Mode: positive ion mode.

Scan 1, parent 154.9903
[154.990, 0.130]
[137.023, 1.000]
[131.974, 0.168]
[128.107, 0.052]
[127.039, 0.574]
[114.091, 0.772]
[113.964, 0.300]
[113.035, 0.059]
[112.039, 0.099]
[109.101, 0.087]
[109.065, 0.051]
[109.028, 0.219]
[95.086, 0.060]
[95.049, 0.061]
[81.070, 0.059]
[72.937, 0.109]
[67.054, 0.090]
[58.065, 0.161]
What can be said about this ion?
Probably not a sample metabolite as such: iron adduct ion, FeC4H7N2O+. A better scan would help confirm this. Confidence 0.91. tR 374 s.

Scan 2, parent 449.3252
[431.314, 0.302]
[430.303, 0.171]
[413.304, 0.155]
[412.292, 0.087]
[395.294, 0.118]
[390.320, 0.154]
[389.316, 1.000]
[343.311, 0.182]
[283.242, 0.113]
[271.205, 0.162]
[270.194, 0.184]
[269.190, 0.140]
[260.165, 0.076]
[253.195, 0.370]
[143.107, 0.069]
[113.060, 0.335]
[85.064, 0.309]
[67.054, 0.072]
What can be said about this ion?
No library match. Formula: undetermined. Precursor loses H2O to 431.314, 2 H2O to 413.304, 3 H2O to 395.294. By mass alone: 143.107 C8H15O2+, 113.060 C6H9O2+. tR 366 s.

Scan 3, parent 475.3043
[475.309, 0.491] C28H43O6+ (precursor)
[457.298, 0.353]
[439.289, 0.313]
[241.123, 0.245] C16H17O2+
[203.107, 0.258] C13H15O2+
[135.080, 0.228] C9H11O+
[133.101, 0.209]
[123.117, 0.258]
[121.101, 0.198]
[109.101, 0.256] C8H13+
[107.086, 0.280] C8H11+
[95.086, 0.546] C7H11+
[93.070, 0.229] C7H9+
[83.086, 0.520] C6H11+
[81.070, 0.440] C6H9+
[71.086, 0.488] C5H11+
[69.070, 1.000] C5H9+
[57.070, 0.261] C4H9+
Best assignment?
Best ion formula, uncertain: C28H43O6+. A better scan would help confirm this. Confidence 0.87. tR 372 s.

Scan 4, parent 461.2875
[461.287, 1.000] C25H42NaO6+ (precursor)
[443.272, 0.006]
[432.280, 0.017]
[431.277, 0.118] C24H40NaO5+ (loss of CH2O)
[119.085, 0.009] C9H11+
[83.086, 0.006] C6H11+
[81.070, 0.007] C6H9+
[69.070, 0.011] C5H9+
Best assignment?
Best ion formula, uncertain: C25H42NaO6+. A better scan would help confirm this. Confidence 0.80. tR 368 s.

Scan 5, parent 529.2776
[529.277, 1.000] C28H42NaO8+ (precursor)
[511.268, 0.007]
[473.145, 0.006]
[470.260, 0.032]
[469.256, 0.206] C26H38NaO6+ (loss of C2H4O2)
[467.280, 0.005]
[458.162, 0.005]
[455.276, 0.021] C26H40NaO5+ (loss of C2H2O3)
[451.244, 0.005]
[412.155, 0.007]
[407.255, 0.008]
[395.256, 0.016] C24H36NaO3+ (loss of C4H6O5)
[192.003, 0.007]
[95.085, 0.007]
[83.086, 0.005]
[81.070, 0.008]
[70.065, 0.010]
[69.070, 0.013] C5H9+
Annotation?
C28H42NaO8+; most likely C28H42O8 as [M+Na]+. No structure assigned. Confidence 0.88. tR 376 s.

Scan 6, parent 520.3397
[520.341, 0.165] C26H51NO7P+ (precursor)
[502.332, 0.041]
[479.277, 0.045]
[432.281, 0.028]
[337.274, 0.031]
[306.279, 0.063] C20H36NO+
[185.077, 0.025]
[184.074, 1.000] C5H15NO4P+
[146.982, 0.031]
[125.000, 0.046] C2H6O4P+
[123.117, 0.022]
[104.107, 0.453] C5H14NO+
[86.096, 0.126] C5H12N+
[86.060, 0.049] C4H8NO+
[60.081, 0.032]
Best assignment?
C26H51NO7P+; most likely C26H50NO7P as [M+H]+. No structure assigned. Class: Glycerophospholipids. Confidence 0.94. tR 380 s.

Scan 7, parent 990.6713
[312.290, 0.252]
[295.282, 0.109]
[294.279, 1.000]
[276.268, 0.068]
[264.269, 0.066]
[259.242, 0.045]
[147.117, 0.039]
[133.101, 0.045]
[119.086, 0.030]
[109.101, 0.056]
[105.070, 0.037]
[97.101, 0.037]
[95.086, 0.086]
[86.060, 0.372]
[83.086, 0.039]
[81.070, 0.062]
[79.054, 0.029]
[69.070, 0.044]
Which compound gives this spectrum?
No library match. Formula: undetermined. By mass alone: 109.101 C8H13+, 95.086 C7H11+, 86.060 C4H8NO+, 81.070 C6H9+. tR 364 s.

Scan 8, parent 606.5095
[312.290, 0.203] C19H38NO2+
[295.282, 0.108]
[294.279, 1.000] C19H36NO+
[276.269, 0.061] C19H34N+
[264.269, 0.062] C18H34N+
[259.242, 0.043] C19H31+
[147.117, 0.037]
[133.101, 0.042]
[119.086, 0.035]
[109.101, 0.052] C8H13+
[105.070, 0.035]
[97.101, 0.036]
[95.086, 0.090] C7H11+
[86.060, 0.389]
[83.086, 0.046] C6H11+
[81.070, 0.056] C6H9+
[69.070, 0.062] C5H9+
[56.050, 0.034]
What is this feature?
Best ion formula, uncertain: C37H68NO5+. This spectrum alone may not be enough to confirm it. Confidence 0.51. tR 367 s.

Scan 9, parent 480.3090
[309.298, 0.114]
[308.295, 1.000] C20H38NO+ (loss of C3H9O6P)
Annotation?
Tentatively GP-NAE 18:1, CCCCCCCCC=CCCCCCCCC(=O)NCCOP(=O)(O)OCC(O)CO or a related isomer (C23H46NO7P, [M+H]+). Class: Glycerophospholipids. Confidence 0.60. tR 378 s.
Structure candidates for C23H46NO7P [M+H]+, most likely first: GP-NAE 18:1, CCCCCCCCC=CCCCCCCCC(=O)NCCOP(=O)(O)OCC(O)CO 0.60; CCCCCCCCC=CCCCCCCCC(=O)C(CN)OP(=O)(O)OCC(O)CO 0.04; none of these 0.36

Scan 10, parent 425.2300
[425.228, 1.000] C24H34NaO5+ (precursor)
[407.295, 0.023]
[407.256, 0.038]
[283.169, 0.035] C19H23O2+ (loss of C5H11NaO3)
[269.153, 0.018] C18H21O2+ (loss of C6H13NaO3)
[267.174, 0.023] C19H23O+ (loss of C5H11NaO4)
[265.159, 0.034] C19H21O+ (loss of C5H13NaO4)
[227.143, 0.031] C16H19O+ (loss of C8H15NaO4)
[123.117, 0.024]
[121.101, 0.018]
[109.101, 0.019] C8H13+
[107.086, 0.021] C8H11+
[95.086, 0.035] C7H11+
[93.070, 0.014] C7H9+
[83.086, 0.017] C6H11+
[81.070, 0.033] C6H9+
[71.086, 0.014] C5H11+
[69.070, 0.034] C5H9+
Best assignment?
C24H34NaO5+; most likely C24H34O5 as [M+Na]+. No structure assigned. A better scan would help confirm this. Confidence 0.74. tR 365 s.
Structure candidates for C24H34O5 [M+Na]+, most likely first: Gamabufotalin, CC12CCC(O)CC1CCC1C2C(O)CC2(C)C(c3ccc(=O)oc3)CCC12O 0.14; Telocinobufagin, CC12CCC(O)CC1(O)CCC1C2CCC2(C)C(c3ccc(=O)oc3)CCC12O 0.07; none of these 0.79

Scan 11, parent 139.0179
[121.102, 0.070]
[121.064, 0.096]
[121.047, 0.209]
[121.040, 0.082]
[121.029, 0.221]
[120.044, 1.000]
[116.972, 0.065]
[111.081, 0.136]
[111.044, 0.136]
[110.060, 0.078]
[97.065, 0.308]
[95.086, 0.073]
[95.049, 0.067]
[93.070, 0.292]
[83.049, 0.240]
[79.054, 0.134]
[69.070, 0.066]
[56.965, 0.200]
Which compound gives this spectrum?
Probably not a sample metabolite as such: calcium adduct ion, CaC4H7N2O+. A better scan would help confirm this. Confidence 0.77. tR 371 s.

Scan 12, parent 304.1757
[287.165, 0.070]
[263.165, 0.030]
[189.164, 0.149]
[161.133, 0.052] C12H17+ (loss of C2H9NO6)
[147.117, 0.030]
[135.117, 0.026]
[133.101, 0.043]
[123.117, 0.032]
[121.101, 0.031]
[119.086, 0.048] C9H11+ (loss of C5H15NO6)
[114.063, 0.034]
[113.060, 1.000] C6H9O2+ (loss of C8H17NO4)
[109.101, 0.054] C8H13+ (loss of C6H13NO6)
[107.086, 0.054] C8H11+ (loss of C6H15NO6)
[95.086, 0.045] C7H11+
[93.070, 0.026]
[81.070, 0.038]
[69.034, 0.033]
Best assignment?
C14H26NO6+; most likely C14H22O6 as [M+NH4]+. No structure assigned. Confidence 0.86. tR 373 s.
Structure candidates for C14H22O6 [M+NH4]+, most likely first: C=C(C)C(=O)OCCOCCOCCOC(=O)C(=C)C 0.59; none of these 0.41

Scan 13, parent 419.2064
[401.196, 0.332] C23H29O6+ (loss of H2O)
[383.185, 0.805] C23H27O5+ (loss of 2 H2O)
[355.189, 0.288]
[319.168, 0.249]
[307.169, 0.211] C21H23O2+ (loss of C2H8O5)
[293.154, 0.174] C20H21O2+ (loss of C3H10O5)
[279.138, 0.599]
[253.122, 0.183] C17H17O2+ (loss of C6H14O5)
[247.095, 0.187]
[197.045, 1.000] C9H9O5+
[181.050, 0.252] C9H9O4+
[179.034, 0.566] C9H7O4+
[135.081, 0.478] C9H11O+
[121.101, 0.469]
[119.086, 0.177] C9H11+
[95.086, 0.348] C7H11+
[93.070, 0.310] C7H9+
[81.070, 0.219] C6H9+
Identity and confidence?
C23H31O7+; most likely C23H30O7 as [M+H]+. No structure assigned. Confidence 0.77. tR 370 s.

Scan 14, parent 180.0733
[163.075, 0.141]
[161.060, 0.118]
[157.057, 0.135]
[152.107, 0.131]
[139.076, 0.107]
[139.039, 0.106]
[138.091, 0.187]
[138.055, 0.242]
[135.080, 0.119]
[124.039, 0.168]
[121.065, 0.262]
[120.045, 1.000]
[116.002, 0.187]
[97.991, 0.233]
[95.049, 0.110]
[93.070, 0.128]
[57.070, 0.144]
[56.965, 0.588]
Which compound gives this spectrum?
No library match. Formula: undetermined. By mass alone: 57.070 C4H9+. tR 376 s.

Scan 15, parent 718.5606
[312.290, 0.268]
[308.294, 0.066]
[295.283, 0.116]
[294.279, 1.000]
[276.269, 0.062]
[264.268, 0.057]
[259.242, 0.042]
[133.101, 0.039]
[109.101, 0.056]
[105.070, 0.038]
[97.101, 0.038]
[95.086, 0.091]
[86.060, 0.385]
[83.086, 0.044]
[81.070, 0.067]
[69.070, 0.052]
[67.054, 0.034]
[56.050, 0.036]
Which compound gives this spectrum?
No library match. Formula candidates: C43H76NO7+, score 0.82. The first would be C43H75NO7 as [M+H]+. Under C43H76NO7+: fragment formulas: 312.290 C19H38NO2+, 308.294 C20H38NO+, 294.279 C19H36NO+, 276.269 C19H34N+, 264.268 C18H34N+, 259.242 C19H31+, 109.101 C8H13+, 95.086 C7H11+, 86.060 C4H8NO+, 83.086 C6H11+, 81.070 C6H9+, 69.070 C5H9+. tR 371 s.

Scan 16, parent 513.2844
[513.282, 1.000] C28H42NaO7+ (precursor)
[469.295, 0.046]
[409.274, 0.032] C27H37O3+ (loss of CH5NaO4)
[391.263, 0.032] C27H35O2+ (loss of CH7NaO5)
[387.214, 0.099] C21H32NaO5+ (loss of C7H10O2)
[295.206, 0.028] C21H27O+
[265.159, 0.072] C19H21O+
[255.175, 0.042] C18H23O+
[181.123, 0.021] C11H17O2+
[173.096, 0.037] C12H13O+
[161.096, 0.032] C11H13O+
[157.101, 0.109] C12H13+
[143.086, 0.023] C11H11+
[125.096, 0.038] C8H13O+
[107.086, 0.028] C8H11+
[97.065, 0.034] C6H9O+
[81.070, 0.036] C6H9+
[69.070, 0.061] C5H9+
What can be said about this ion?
Best ion formula, uncertain: C28H42NaO7+. A better scan would help confirm this. Confidence 0.74. tR 379 s.

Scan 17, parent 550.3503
[550.351, 1.000] C32H49NNaO5+ (precursor)
[509.249, 0.008]
[342.249, 0.010]
[341.245, 0.108] C21H34NaO2+
[207.099, 0.007] C10H16NaO3+
[177.089, 0.011] C9H14NaO2+
Which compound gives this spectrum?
C32H49NNaO5+; most likely C32H49NO5 as [M+Na]+. No structure assigned. Another ion of the same compound would help confirm this. Confidence 0.84. tR 380 s.

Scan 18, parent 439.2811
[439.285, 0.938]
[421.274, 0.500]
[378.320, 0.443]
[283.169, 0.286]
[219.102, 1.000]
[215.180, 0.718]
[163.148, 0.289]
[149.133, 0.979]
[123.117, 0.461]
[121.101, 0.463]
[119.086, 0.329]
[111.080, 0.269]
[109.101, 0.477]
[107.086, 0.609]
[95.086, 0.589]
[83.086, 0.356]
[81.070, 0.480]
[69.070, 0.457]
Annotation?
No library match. Formula candidates: C21H44O7P+, score 0.62; C23H39N2O6+, score 0.27; C26H40NaO4+, score 0.08. The first would be C21H43O7P as [M+H]+. Under C21H44O7P+: fragment formulas: 219.102 C13H15O3+, 215.180 C16H23+, 163.148 C12H19+, 149.133 C11H17+, 119.086 C9H11+, 111.080 C7H11O+, 109.101 C8H13+, 107.086 C8H11+, 95.086 C7H11+, 83.086 C6H11+, 81.070 C6H9+, 69.070 C5H9+. tR 369 s.

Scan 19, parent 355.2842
[337.272, 0.492]
[271.206, 0.623] C19H27O+ (loss of C2H12O3)
[263.237, 0.740] C18H31O+ (loss of C3H8O3)
[253.195, 0.334] C19H25+ (loss of C2H14O4)
[245.227, 0.639] C18H29+ (loss of C3H10O4)
[163.148, 0.320] C12H19+ (loss of C9H20O4)
[149.133, 0.345] C11H17+
[135.117, 0.365] C10H15+
[133.101, 0.356]
[123.117, 0.385]
[121.101, 0.554]
[109.101, 0.751] C8H13+
[107.086, 0.398] C8H11+
[95.086, 1.000] C7H11+
[83.086, 0.486] C6H11+
[81.070, 0.972] C6H9+
[69.070, 0.423] C5H9+
[67.054, 0.573] C5H7+
What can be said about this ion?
C21H39O4+; most likely C21H38O4 as [M+H]+. No structure assigned. Confidence 0.95. tR 379 s.

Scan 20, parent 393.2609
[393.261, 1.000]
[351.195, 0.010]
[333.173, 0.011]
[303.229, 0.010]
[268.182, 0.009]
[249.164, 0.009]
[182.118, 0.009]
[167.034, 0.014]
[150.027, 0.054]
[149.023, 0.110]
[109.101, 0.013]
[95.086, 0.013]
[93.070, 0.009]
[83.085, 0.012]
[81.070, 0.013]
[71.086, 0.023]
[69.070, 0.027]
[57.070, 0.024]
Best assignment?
Best ion formula, uncertain: C21H38NaO5+. A better scan would help confirm this. tR 365 s.

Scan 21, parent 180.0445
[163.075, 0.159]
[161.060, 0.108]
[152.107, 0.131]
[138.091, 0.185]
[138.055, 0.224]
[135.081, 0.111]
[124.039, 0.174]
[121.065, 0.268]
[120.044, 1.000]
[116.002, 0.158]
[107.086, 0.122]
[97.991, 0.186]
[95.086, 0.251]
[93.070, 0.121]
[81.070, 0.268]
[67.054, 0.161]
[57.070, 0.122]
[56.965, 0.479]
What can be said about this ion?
Probably not a sample metabolite as such: calcium adduct ion, CaC6H10N3O+. A better scan would help confirm this. Confidence 0.92. tR 362 s.

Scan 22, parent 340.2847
[340.285, 0.553] C20H38NO3+ (precursor)
[323.283, 0.108]
[322.274, 0.939] C20H36NO2+ (loss of H2O)
[298.274, 0.085] C18H36NO2+ (loss of C2H2O)
[242.212, 0.096] C14H28NO2+ (loss of C6H10O)
[147.117, 0.099] C11H15+ (loss of C9H23NO3)
[109.101, 0.079] C8H13+
[107.086, 0.066] C8H11+
[99.081, 0.163] C6H11O+
[95.086, 0.186] C7H11+
[83.086, 0.081] C6H11+
[81.070, 0.194] C6H9+
[72.045, 0.135] C3H6NO+
[71.086, 0.157] C5H11+
[69.070, 0.092] C5H9+
[67.054, 0.097] C5H7+
[62.060, 1.000] C2H8NO+
[60.045, 0.066] C2H6NO+
What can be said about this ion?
C20H38NO3+; most likely C20H37NO3 as [M+H]+. No structure assigned. Confidence 0.93. tR 366 s.

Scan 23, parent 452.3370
[452.337, 1.000] C26H46NO5+ (precursor)
[435.253, 0.057]
[407.280, 0.098] C24H39O5+ (loss of C2H7N)
[389.270, 0.144] C24H37O4+ (loss of C2H9NO)
[372.259, 0.048]
[371.258, 0.220] C24H35O3+ (loss of C2H11NO2)
[305.211, 0.170] C19H29O3+ (loss of C7H17NO2)
[189.164, 0.053] C14H21+
[155.081, 0.164]
[123.117, 0.070]
[121.101, 0.051]
[119.086, 0.055] C9H11+
[109.101, 0.072] C8H13+
[107.086, 0.088] C8H11+
[95.086, 0.106] C7H11+
[83.086, 0.056] C6H11+
[81.070, 0.062] C6H9+
[69.070, 0.056] C5H9+
Identity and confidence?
Best ion formula, uncertain: C26H46NO5+. Confidence 0.64. tR 370 s.

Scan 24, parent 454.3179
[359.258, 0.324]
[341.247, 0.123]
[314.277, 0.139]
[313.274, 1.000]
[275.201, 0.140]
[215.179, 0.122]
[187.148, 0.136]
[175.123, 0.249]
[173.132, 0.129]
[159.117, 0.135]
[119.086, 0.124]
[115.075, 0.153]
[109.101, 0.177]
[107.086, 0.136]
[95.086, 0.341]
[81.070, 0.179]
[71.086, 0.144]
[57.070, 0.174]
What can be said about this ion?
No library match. Formula: undetermined. By mass alone: 173.132 C13H17+, 159.117 C12H15+, 119.086 C9H11+, 115.075 C6H11O2+, 109.101 C8H13+, 107.086 C8H11+, 95.086 C7H11+, 81.070 C6H9+, 71.086 C5H11+, 57.070 C4H9+. tR 376 s.

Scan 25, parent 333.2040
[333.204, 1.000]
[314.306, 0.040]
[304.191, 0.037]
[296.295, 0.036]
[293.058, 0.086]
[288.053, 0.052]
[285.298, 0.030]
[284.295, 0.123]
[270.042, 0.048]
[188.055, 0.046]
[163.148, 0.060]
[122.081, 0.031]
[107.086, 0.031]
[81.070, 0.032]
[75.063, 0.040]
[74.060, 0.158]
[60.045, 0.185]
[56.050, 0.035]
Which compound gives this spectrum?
Best ion formula, uncertain: C18H30NaO4+. A better scan would help confirm this. tR 381 s.

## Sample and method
Source: Alternaria
MS platform: Q Exactive
Preparation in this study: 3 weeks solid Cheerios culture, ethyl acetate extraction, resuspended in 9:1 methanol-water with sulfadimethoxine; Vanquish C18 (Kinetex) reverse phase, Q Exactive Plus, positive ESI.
Material: fungal culture extract
Method: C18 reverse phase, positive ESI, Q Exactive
Extract: ethyl acetate
Time: 3 weeks
Title: Chemical and Genetic Fungal Diversity
